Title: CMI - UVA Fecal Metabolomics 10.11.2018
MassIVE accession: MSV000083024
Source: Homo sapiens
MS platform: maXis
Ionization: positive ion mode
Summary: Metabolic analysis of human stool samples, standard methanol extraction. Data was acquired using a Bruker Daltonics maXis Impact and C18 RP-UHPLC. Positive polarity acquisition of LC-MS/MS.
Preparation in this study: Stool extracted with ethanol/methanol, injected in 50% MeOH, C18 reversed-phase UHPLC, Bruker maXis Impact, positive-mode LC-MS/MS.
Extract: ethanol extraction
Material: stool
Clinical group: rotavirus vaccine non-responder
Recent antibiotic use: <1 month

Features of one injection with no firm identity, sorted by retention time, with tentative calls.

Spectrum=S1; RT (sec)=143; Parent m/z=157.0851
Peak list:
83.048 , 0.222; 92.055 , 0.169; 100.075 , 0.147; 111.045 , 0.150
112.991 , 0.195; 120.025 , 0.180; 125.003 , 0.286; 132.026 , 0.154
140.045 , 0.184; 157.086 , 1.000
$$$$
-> No confident formula. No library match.

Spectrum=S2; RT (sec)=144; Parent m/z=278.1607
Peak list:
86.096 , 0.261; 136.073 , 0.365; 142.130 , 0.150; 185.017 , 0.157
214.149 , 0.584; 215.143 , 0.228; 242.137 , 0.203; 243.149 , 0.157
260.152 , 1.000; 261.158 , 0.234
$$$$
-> The ion is C12H24NO6+. A better scan would help confirm this.

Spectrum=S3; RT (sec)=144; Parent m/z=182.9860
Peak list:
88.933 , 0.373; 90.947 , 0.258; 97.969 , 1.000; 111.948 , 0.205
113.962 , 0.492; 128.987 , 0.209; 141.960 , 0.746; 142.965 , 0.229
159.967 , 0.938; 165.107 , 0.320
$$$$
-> Likely inorganic or metal-containing ion.

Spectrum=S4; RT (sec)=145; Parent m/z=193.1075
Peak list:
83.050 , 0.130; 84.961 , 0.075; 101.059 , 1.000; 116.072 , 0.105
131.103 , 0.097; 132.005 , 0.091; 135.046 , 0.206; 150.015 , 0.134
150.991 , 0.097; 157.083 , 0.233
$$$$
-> C8H17O5+; most likely C8H16O5 as [M+H]+. No structure assigned.
Candidates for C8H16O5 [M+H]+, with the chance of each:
5-(2,3-dihydroxypropoxy)pentanoic acid, O=C(O)CCCCOCC(O)CO 0.07
methyl (5S,6R)-5,6,7-trihydroxyheptanoate, COC(=O)CCCC(O)C(O)CO 0.04
something else 0.89
Assigned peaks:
101.059: C5H9O2+ (loss of C3H8O3)

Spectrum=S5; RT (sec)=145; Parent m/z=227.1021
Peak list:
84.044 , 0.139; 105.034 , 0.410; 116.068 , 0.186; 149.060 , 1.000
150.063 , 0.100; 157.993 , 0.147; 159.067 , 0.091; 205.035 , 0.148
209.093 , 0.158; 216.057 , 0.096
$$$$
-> The ion is C10H15N2O4+. A better scan would help confirm this.
Assigned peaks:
209.093: C10H13N2O3+ (loss of H2O)
149.060: C9H9O2+ (loss of CH6N2O2)
105.034: C7H5O+
84.044: C4H6NO+

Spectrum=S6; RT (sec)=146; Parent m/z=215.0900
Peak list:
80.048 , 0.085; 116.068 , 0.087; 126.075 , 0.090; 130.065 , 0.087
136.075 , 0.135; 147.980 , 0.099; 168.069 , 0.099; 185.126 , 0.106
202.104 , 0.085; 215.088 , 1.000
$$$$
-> Best ion formula, uncertain: C8H16NaO5+. This ion alone may not settle the call.

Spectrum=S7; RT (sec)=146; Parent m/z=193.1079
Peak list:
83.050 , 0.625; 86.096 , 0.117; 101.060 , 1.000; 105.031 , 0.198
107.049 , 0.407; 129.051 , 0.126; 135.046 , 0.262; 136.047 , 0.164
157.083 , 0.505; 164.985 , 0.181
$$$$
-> Low-mass fragments fit 101.060 C5H9O2+, 86.096 C5H12N+. No confident formula. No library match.

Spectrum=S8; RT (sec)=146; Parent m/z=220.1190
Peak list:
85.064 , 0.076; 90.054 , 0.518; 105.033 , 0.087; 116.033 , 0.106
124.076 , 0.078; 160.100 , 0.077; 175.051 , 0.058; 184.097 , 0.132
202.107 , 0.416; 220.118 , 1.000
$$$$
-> Likely pantothenic acid, CC(C)(CO)C(O)C(=O)NCCC(=O)O (C9H17NO5, [M+H]+). Class: Organooxygen compounds. A better scan would help confirm this.
Candidates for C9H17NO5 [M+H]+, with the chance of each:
pantothenic acid, CC(C)(CO)C(O)C(=O)NCCC(=O)O 0.87
something else 0.13
Assigned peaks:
220.118: precursor
202.107: C9H16NO4+ (loss of H2O)
184.097: C9H14NO3+ (loss of 2 H2O)
124.076: C7H10NO+ (loss of C2H8O4)
105.033: C7H5O+
90.054: C3H8NO2+
85.064: C5H9O+

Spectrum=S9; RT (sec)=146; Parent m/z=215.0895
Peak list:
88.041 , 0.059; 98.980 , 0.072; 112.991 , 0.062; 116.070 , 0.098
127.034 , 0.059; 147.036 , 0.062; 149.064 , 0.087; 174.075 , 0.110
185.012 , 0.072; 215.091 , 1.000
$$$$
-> No confident formula. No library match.

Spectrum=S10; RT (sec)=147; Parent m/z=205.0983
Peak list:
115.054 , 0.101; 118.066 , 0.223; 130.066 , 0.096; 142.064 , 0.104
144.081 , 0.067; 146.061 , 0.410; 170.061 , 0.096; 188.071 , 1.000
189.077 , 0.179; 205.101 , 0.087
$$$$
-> Likely Tryptophan, NC(Cc1c[nH]c2ccccc12)C(=O)O (C11H12N2O2, [M+H]+). Class: Indoles and derivatives.
Candidates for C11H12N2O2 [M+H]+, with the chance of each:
Tryptophan, NC(Cc1c[nH]c2ccccc12)C(=O)O 0.80
something else 0.20
Assigned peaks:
188.071: C11H10NO2+ (loss of NH3)
170.061: C11H8NO+ (loss of H2O + NH3)
146.061: C9H8NO+ (loss of C2H5NO)
144.081: C10H10N+ (loss of CH3NO2)
130.066: C9H8N+ indolylmethyl (quinolinium)
118.066: C8H8N+ (*c1c[nH]c2ccccc12)
115.054: C9H7+ (loss of C2H6N2O2)

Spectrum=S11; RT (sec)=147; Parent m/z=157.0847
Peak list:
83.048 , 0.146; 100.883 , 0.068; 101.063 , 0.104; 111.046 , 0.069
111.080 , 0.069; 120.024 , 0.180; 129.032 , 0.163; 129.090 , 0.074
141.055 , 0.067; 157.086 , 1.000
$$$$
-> Losses from the precursor: CO to 129.090, CH2O2 to 111.080. Low-mass fragments fit 141.055 C7H9O3+. No confident formula. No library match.

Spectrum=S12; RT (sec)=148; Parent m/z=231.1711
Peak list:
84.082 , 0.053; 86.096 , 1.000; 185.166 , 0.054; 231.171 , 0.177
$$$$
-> C11H23N2O3+; most likely C11H22N2O3 as [M+H]+. No structure assigned. A better scan would help confirm this.
Assigned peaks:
231.171: precursor
86.096: C5H12N+
84.082: C5H10N+

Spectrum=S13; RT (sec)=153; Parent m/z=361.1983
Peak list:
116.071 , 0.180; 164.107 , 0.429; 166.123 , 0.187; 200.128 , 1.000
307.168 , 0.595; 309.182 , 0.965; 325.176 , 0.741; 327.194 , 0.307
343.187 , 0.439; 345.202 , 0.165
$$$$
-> Best ion formula, uncertain: C16H29N2O7+.
Assigned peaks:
343.187: C16H27N2O6+ (loss of H2O)
325.176: C16H25N2O5+ (loss of 2 H2O)
200.128: C10H18NO3+
166.123: C10H16NO+
164.107: C10H14NO+
116.071: C5H10NO2+

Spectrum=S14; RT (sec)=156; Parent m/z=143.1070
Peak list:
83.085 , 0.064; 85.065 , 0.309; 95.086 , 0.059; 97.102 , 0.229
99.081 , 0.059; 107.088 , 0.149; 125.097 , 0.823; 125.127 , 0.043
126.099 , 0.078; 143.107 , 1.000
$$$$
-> C8H15O2+; most likely C8H14O2 as [M+H]+. No structure assigned. A better scan would help confirm this.
Assigned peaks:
143.107: precursor
125.097: C8H13O+ (loss of H2O)
99.081: C6H11O+ (loss of C2H4O)
97.102: C7H13+ (loss of CH2O2)
95.086: C7H11+ (loss of CH4O2)
85.065: C5H9O+ (loss of C3H6O)
83.085: C6H11+ (loss of C2H4O2)

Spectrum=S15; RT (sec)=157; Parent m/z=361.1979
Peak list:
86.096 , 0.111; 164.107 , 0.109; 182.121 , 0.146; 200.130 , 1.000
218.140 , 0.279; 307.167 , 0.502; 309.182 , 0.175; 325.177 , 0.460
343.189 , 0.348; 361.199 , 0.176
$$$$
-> Best ion formula, uncertain: C16H29N2O7+. A better scan would help confirm this.
